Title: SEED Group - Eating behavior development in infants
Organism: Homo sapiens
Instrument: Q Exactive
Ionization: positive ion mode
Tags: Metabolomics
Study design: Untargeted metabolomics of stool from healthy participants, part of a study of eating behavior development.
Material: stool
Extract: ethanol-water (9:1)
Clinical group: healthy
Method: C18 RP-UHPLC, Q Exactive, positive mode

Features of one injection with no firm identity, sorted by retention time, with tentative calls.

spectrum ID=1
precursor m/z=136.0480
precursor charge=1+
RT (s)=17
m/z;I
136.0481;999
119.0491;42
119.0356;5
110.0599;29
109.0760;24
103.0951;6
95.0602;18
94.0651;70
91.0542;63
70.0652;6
The ion is C4H7N3NaO+. Another ion of the same compound would help confirm this.

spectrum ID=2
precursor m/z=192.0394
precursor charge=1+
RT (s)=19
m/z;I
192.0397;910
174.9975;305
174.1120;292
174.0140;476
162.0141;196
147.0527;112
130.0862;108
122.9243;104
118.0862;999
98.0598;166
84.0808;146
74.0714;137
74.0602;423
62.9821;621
Unknown.

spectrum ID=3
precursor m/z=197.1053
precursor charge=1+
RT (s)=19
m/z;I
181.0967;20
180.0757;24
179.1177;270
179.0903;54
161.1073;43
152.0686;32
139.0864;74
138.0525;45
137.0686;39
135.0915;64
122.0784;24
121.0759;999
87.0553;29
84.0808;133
By mass alone: 135.0915 C8H11N2+, 121.0759 C7H9N2+, 84.0808 C5H10N+.

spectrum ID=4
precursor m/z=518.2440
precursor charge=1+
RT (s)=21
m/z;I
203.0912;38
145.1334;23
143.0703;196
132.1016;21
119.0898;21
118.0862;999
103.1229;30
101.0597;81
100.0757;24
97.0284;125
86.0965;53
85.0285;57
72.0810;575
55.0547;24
Tentative composition C20H40NO14+. Another ion of the same compound would help confirm this.
Peak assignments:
143.0703: C7H11O3+
118.0862: C5H12NO2+
101.0597: C5H9O2+
97.0284: C5H5O2+
86.0965: C5H12N+
85.0285: C4H5O2+
72.0810: C4H10N+

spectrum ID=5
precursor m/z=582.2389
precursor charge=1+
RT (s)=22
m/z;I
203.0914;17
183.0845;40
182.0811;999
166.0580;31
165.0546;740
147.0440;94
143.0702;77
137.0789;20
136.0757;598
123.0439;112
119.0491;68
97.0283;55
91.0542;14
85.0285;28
By mass alone: 143.0702 C7H11O3+, 136.0757 C8H10NO+, 123.0439 C7H7O2+, 97.0283 C5H5O2+. Often a marker: 136.0757 (tyrosine immonium); isomers are possible.

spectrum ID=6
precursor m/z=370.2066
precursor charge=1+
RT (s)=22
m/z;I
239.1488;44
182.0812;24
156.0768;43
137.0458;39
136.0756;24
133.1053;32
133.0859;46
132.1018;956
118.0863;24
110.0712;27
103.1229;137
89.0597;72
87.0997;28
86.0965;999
Tentative formulas, best first: C15H32NO9+ (score 0.43, explains 68%). By mass alone: 132.1018 C6H14NO2+, 103.1229 C5H15N2+, 89.0597 C4H9O2+, 86.0965 C5H12N+. Often a marker: 86.0965 (leucine or isoleucine immonium); isomers are possible.

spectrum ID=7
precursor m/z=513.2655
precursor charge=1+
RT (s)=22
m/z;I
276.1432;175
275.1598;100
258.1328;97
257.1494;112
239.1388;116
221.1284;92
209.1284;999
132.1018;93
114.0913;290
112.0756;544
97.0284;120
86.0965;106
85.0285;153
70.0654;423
Tentative formulas, best first: C21H41N2O12+ (score 0.46, explains 97%). By mass alone: 132.1018 C6H14NO2+, 114.0913 C6H12NO+, 112.0756 C6H10NO+, 97.0284 C5H5O2+, 86.0965 C5H12N+, 85.0285 C4H5O2+, 70.0654 C4H8N+. Often a marker: 70.0654 (proline immonium); isomers are possible.

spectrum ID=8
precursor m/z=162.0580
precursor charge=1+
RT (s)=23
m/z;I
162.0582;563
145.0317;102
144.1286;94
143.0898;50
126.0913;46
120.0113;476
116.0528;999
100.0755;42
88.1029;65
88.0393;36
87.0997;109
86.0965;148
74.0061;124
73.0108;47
Tentatively S-allyl-L-cysteine, C=CCSCC(N)C(=O)O (C6H11NO2S, [M+H]+). Likely class: Carboxylic acids and derivatives.
Possible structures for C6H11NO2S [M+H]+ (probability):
S-allyl-L-cysteine, C=CCSCC(N)C(=O)O 0.56
6-methylthiomorpholine-3-carboxylic acid, CC1CNC(C(=O)O)CS1 0.05
5-methylthiomorpholine-3-carboxylic acid, CC1CSCC(C(=O)O)N1 0.03
not listed 0.36
Peak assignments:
162.0582: precursor
145.0317: C6H9O2S+ (NH3 lost)
120.0113: C3H6NO2S+ (C3H6 lost)
116.0528: C5H10NS+ (CH2O2 lost)
100.0755: C5H10NO+ (CH2OS lost)
86.0965: C5H12N+ (CO2S lost)
74.0061: C2H4NS+ (C4H8O2 lost)
73.0108: C3H5S+ (C3H7NO2 lost)

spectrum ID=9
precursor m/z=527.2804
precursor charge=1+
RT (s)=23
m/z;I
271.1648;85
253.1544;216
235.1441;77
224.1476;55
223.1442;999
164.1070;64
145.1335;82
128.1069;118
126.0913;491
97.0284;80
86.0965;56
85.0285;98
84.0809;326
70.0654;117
Tentative formulas, best first: C22H43N2O12+ (score 0.68, explains 97%). If right, neutral C22H42N2O12, [M+H]+. If C22H43N2O12+: fragments: 271.1648 C13H23N2O4+, 253.1544 C13H21N2O3+, 235.1441 C13H19N2O2+, 223.1442 C12H19N2O2+, 164.1070 C10H14NO+, 145.1335 C7H17N2O+, 128.1069 C7H14NO+, 126.0913 C7H12NO+, 97.0284 C5H5O2+, 86.0965 C5H12N+, 85.0285 C4H5O2+, 84.0809 C5H10N+, 70.0654 C4H8N+.

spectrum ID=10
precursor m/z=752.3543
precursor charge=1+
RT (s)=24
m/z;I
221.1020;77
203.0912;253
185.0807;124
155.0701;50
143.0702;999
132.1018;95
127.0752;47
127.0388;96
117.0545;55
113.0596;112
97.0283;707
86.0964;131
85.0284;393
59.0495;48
Tentative formulas, best first: C30H58NO20+ (score 0.53, explains 97%). If C30H58NO20+: assigned ions: 221.1020 C9H17O6+, 203.0912 C9H15O5+, 185.0807 C9H13O4+, 155.0701 C8H11O3+, 143.0702 C7H11O3+, 127.0752 C7H11O2+, 127.0388 C6H7O3+, 117.0545 C5H9O3+, 113.0596 C6H9O2+, 97.0283 C5H5O2+, 85.0284 C4H5O2+, 59.0495 C3H7O+.

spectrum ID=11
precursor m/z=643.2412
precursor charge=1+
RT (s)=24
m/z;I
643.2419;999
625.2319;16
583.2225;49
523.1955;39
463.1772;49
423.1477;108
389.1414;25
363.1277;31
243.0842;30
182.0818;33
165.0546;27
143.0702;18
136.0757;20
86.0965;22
Losses from the precursor: H2O to 625.2319, C2H4O2 to 583.2225, C6H12O6 to 463.1772. By mass alone: 143.0702 C7H11O3+, 136.0757 C8H10NO+, 86.0965 C5H12N+. Often a marker: 136.0757 (tyrosine immonium), 86.0965 (leucine or isoleucine immonium); isomers are possible.

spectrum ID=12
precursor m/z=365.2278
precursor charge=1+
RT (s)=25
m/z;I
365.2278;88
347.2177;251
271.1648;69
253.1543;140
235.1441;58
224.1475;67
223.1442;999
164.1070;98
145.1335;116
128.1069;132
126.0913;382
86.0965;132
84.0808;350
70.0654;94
Tentative composition C16H33N2O7+.
Peak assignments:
365.2278: precursor
347.2177: C16H31N2O6+ (H2O lost)
271.1648: C13H23N2O4+ (C3H10O3 lost)
253.1543: C13H21N2O3+ (C3H12O4 lost)
235.1441: C13H19N2O2+ (C3H14O5 lost)
164.1070: C10H14NO+
145.1335: C7H17N2O+
128.1069: C7H14NO+
126.0913: C7H12NO+
86.0965: C5H12N+
84.0808: C5H10N+
70.0654: C4H8N+

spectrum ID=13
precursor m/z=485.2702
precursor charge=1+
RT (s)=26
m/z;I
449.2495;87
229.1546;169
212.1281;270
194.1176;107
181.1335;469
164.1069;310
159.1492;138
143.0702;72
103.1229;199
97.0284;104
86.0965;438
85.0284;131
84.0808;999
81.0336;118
Tentative formulas, best first: C20H41N2O11+ (score 0.61, explains 100%); C21H37N6O7+ (score 0.11, explains 100%). If C20H41N2O11+: fragment formulas: 449.2495 C20H37N2O9+, 229.1546 C11H21N2O3+, 212.1281 C11H18NO3+, 194.1176 C11H16NO2+, 181.1335 C10H17N2O+, 164.1069 C10H14NO+, 159.1492 C8H19N2O+, 143.0702 C7H11O3+, 103.1229 C5H15N2+, 97.0284 C5H5O2+, 86.0965 C5H12N+, 85.0284 C4H5O2+, 84.0808 C5H10N+, 81.0336 C5H5O+.

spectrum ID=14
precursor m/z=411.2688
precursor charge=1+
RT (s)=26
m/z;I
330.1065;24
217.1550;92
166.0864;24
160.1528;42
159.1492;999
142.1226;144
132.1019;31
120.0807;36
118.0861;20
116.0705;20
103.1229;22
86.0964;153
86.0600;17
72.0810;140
Tentative formulas, best first: C18H39N2O8+ (score 0.12, explains 85%). By mass alone: 159.1492 C8H19N2O+, 142.1226 C8H16NO+, 86.0964 C5H12N+, 72.0810 C4H10N+. Often a marker: 86.0964 (leucine or isoleucine immonium); isomers are possible.

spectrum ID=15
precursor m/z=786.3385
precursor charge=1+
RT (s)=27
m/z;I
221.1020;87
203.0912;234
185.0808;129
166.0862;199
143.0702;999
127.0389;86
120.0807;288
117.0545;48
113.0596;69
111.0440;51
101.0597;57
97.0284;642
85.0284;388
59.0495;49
By mass alone: 143.0702 C7H11O3+, 127.0389 C6H7O3+, 120.0807 C8H10N+, 113.0596 C6H9O2+, 111.0440 C6H7O2+, 101.0597 C5H9O2+, 97.0284 C5H5O2+, 85.0284 C4H5O2+. Often a marker: 120.0807 (phenylalanine immonium); isomers are possible.

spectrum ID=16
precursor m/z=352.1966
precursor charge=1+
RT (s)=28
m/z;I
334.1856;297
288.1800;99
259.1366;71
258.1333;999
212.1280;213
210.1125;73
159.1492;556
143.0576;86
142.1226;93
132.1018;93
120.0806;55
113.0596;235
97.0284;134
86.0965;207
Likely formula C15H29NO8 ([M+H]+, ion C15H30NO8+). Likely class: Carboxylic acids and derivatives.
Peak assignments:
334.1856: C15H28NO7+ (H2O lost)
288.1800: C14H26NO5+ (CH2O2 + H2O lost)
258.1333: C12H20NO5+ (C3H10O3 lost)
142.1226: C8H16NO+
132.1018: C6H14NO2+
120.0806: C8H10N+
113.0596: C6H9O2+
97.0284: C5H5O2+
86.0965: C5H12N+

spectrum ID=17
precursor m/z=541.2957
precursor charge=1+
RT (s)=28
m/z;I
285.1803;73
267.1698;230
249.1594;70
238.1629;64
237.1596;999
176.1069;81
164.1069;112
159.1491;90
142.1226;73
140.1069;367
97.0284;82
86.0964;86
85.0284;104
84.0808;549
Likely formula C11H21N3O4 ([2M+Na]+, ion C22H42N6NaO8+). Likely class: Carboxylic acids and derivatives. Another ion of the same compound would help confirm this.
Peak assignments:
267.1698: C14H23N2O3+
249.1594: C14H21N2O2+
237.1596: C13H21N2O2+
176.1069: C11H14NO+
164.1069: C10H14NO+
159.1491: C8H19N2O+
142.1226: C8H16NO+
140.1069: C8H14NO+
97.0284: C5H5O2+
86.0964: C5H12N+
85.0284: C4H5O2+
84.0808: C5H10N+

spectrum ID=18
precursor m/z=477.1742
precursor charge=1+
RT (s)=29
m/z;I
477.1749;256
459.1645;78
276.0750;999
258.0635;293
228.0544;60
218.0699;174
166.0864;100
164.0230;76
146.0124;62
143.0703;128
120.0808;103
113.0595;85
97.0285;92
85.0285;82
Tentative formulas, best first: C23H26N4NaO6+ (score 0.11, explains 100%). By mass alone: 143.0703 C7H11O3+, 120.0808 C8H10N+, 113.0595 C6H9O2+, 97.0285 C5H5O2+, 85.0285 C4H5O2+.

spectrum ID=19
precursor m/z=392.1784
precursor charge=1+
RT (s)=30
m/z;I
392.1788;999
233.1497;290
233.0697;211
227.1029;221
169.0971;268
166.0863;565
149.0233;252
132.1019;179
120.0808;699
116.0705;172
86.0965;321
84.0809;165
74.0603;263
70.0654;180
By mass alone: 169.0971 C8H13N2O2+, 132.1019 C6H14NO2+, 120.0808 C8H10N+, 116.0705 C5H10NO2+, 86.0965 C5H12N+, 84.0809 C5H10N+, 74.0603 C3H8NO+, 70.0654 C4H8N+. Often a marker: 120.0808 (phenylalanine immonium), 86.0965 (leucine or isoleucine immonium), 84.0809 (lysine or pipecolate immonium); isomers are possible.

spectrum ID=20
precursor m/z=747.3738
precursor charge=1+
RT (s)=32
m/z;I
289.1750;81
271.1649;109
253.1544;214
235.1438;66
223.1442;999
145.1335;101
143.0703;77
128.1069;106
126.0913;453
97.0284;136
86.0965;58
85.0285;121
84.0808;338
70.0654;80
Tentative formulas, best first: C31H59N2O18+ (score 0.17, explains 97%). By mass alone: 145.1335 C7H17N2O+, 143.0703 C7H11O3+, 128.1069 C7H14NO+, 126.0913 C7H12NO+, 97.0284 C5H5O2+, 86.0965 C5H12N+, 85.0285 C4H5O2+, 84.0808 C5H10N+, 70.0654 C4H8N+. Often a marker: 84.0808 (lysine or pipecolate immonium); isomers are possible.

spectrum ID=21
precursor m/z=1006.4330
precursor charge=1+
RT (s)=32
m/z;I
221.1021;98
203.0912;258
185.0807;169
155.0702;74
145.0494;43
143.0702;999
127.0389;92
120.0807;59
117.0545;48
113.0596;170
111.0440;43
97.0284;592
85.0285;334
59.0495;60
By mass alone: 155.0702 C8H11O3+, 143.0702 C7H11O3+, 127.0389 C6H7O3+, 120.0807 C8H10N+, 113.0596 C6H9O2+, 97.0284 C5H5O2+, 85.0285 C4H5O2+, 59.0495 C3H7O+.

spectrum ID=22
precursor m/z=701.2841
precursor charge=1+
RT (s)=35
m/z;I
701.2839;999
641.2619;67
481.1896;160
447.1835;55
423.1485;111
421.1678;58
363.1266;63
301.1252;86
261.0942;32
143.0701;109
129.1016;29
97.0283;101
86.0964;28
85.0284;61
Tentative composition C28H46N4NaO15+. Another ion of the same compound would help confirm this.
Peak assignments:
701.2839: precursor
641.2619: C26H42N4NaO13+ (C2H4O2 lost)
261.0942: C9H18NaO7+
143.0701: C7H11O3+
129.1016: C6H13N2O+
97.0283: C5H5O2+
86.0964: C5H12N+
85.0284: C4H5O2+

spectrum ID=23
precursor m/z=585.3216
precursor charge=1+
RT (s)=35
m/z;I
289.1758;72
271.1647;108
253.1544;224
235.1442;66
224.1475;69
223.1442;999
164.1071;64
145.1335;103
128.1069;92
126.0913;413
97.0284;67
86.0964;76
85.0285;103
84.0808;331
Tentative composition C25H49N2O13+.
Peak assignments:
289.1758: C13H25N2O5+
271.1647: C13H23N2O4+
253.1544: C13H21N2O3+
235.1442: C13H19N2O2+
223.1442: C12H19N2O2+
164.1071: C10H14NO+
145.1335: C7H17N2O+
128.1069: C7H14NO+
126.0913: C7H12NO+
97.0284: C5H5O2+
86.0964: C5H12N+
85.0285: C4H5O2+
84.0808: C5H10N+

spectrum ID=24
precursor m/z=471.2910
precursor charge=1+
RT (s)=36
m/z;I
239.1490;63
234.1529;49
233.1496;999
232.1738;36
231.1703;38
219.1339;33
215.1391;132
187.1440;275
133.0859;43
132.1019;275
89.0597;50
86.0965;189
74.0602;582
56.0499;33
Tentative formulas, best first: C20H43N2O10+ (score 0.50, explains 90%). By mass alone: 132.1019 C6H14NO2+, 86.0965 C5H12N+, 74.0602 C3H8NO+. Often a marker: 86.0965 (leucine or isoleucine immonium); isomers are possible.

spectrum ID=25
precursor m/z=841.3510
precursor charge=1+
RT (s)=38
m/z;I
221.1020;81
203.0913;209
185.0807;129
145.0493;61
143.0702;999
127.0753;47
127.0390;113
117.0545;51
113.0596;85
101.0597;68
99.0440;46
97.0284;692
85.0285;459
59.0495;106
By mass alone: 143.0702 C7H11O3+, 127.0390 C6H7O3+, 117.0545 C5H9O3+, 113.0596 C6H9O2+, 101.0597 C5H9O2+, 97.0284 C5H5O2+, 85.0285 C4H5O2+, 59.0495 C3H7O+.

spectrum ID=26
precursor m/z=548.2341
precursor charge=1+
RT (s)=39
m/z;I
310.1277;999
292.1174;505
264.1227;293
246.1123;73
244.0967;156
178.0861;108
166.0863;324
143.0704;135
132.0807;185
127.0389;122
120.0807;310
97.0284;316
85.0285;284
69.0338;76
Tentative composition C24H38NO13+.
Peak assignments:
310.1277: C15H20NO6+
292.1174: C15H18NO5+
264.1227: C14H18NO4+
246.1123: C14H16NO3+
244.0967: C14H14NO3+
178.0861: C10H12NO2+
166.0863: C9H12NO2+
143.0704: C7H11O3+
132.0807: C9H10N+
127.0389: C6H7O3+
120.0807: C8H10N+
97.0284: C5H5O2+
85.0285: C4H5O2+
69.0338: C4H5O+

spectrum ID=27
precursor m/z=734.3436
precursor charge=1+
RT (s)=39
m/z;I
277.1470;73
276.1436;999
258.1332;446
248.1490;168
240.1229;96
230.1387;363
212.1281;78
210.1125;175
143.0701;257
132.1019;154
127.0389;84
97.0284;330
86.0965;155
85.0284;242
Tentative composition C30H56NO19+.
Peak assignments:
276.1436: C12H22NO6+
258.1332: C12H20NO5+
248.1490: C11H22NO5+
240.1229: C12H18NO4+
230.1387: C11H20NO4+
212.1281: C11H18NO3+
210.1125: C11H16NO3+
143.0701: C7H11O3+
132.1019: C6H14NO2+
127.0389: C6H7O3+
97.0284: C5H5O2+
86.0965: C5H12N+
85.0284: C4H5O2+

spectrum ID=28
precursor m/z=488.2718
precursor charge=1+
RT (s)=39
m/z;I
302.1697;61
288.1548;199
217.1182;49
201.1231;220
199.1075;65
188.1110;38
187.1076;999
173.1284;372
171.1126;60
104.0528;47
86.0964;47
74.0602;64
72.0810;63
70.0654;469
Likely formula C21H37N5O8 ([M+H]+, ion C21H38N5O8+). Likely class: Polypeptides.
Peak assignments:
302.1697: C13H24N3O5+ (C8H14N2O3 lost)
288.1548: C12H22N3O5+
217.1182: C9H17N2O4+
201.1231: C9H17N2O3+
199.1075: C9H15N2O3+
187.1076: C8H15N2O3+
173.1284: C8H17N2O2+
171.1126: C8H15N2O2+
86.0964: C5H12N+
74.0602: C3H8NO+
72.0810: C4H10N+
70.0654: C4H8N+

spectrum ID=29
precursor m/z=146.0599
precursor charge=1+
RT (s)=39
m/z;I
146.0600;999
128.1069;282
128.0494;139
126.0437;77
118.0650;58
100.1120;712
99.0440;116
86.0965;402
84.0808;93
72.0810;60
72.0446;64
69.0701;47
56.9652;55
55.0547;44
Tentative composition C9H8NO+. May be an in-source fragment. Much of the strong signal is not assigned to this ion.
